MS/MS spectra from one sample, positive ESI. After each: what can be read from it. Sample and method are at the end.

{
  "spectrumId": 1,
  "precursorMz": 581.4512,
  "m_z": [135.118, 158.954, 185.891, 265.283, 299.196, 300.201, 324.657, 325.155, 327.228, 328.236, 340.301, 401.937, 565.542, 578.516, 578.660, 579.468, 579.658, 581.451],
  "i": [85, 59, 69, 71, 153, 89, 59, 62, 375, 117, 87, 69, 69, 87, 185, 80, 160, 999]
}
Tentative composition C36H62NaO4+. This scan alone may not settle the call. RT 600 s.

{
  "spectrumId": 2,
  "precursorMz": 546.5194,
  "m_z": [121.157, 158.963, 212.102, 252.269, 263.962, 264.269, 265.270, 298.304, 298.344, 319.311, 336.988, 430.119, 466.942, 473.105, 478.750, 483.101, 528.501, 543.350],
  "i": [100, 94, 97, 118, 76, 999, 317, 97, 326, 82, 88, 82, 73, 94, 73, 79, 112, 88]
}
Ion formula C36H68NO2+; adduct and structure open. This scan alone may not settle the call. RT 590 s.

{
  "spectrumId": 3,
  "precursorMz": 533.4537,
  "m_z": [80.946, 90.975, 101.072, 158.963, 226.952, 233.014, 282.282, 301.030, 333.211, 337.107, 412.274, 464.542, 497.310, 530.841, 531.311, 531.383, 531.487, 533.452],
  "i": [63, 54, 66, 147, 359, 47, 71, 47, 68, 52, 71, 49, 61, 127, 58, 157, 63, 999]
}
Ion formula C32H62NaO4+; adduct and structure open. Another ion of the same compound would help confirm this. RT 600 s.

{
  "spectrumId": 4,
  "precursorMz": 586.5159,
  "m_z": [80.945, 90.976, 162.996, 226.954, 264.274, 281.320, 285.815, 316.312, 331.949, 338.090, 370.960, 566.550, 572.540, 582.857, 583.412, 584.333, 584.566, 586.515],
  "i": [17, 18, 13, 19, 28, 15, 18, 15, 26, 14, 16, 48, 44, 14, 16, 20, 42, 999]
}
Ion formula C36H69NNaO3+; adduct and structure open. Another ion of the same compound would help confirm this. RT 592 s.

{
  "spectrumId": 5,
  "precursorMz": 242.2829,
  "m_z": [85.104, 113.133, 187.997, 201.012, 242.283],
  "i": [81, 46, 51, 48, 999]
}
Tentative composition C16H36N+. RT 598 s.

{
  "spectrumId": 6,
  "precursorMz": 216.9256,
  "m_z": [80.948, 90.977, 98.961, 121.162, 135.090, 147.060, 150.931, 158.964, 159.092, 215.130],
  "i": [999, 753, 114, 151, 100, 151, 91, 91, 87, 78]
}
Reads as inorganic or metal-containing ion. RT 594 s.

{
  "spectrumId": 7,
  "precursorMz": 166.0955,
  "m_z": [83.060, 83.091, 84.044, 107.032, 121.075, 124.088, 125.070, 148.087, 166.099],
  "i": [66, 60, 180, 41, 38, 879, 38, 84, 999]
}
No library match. Ranked ion formulas (unconfirmed): C6H13N3NaO+, score 0.11. RT 599 s.

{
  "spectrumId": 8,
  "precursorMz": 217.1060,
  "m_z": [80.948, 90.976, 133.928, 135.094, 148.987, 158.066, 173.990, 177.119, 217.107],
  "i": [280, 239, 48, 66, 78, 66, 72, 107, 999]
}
Reads as inorganic or metal-containing ion. This scan alone may not settle the call. RT 596 s.

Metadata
Sample origin: Homo sapiens
Mass spectrometer: impact
Material: feces
Method: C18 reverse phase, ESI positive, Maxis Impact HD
Clinical group: healthy
Extract: ethanol-water (9:1)
Time: day 12
Project: Malawi Legume Study
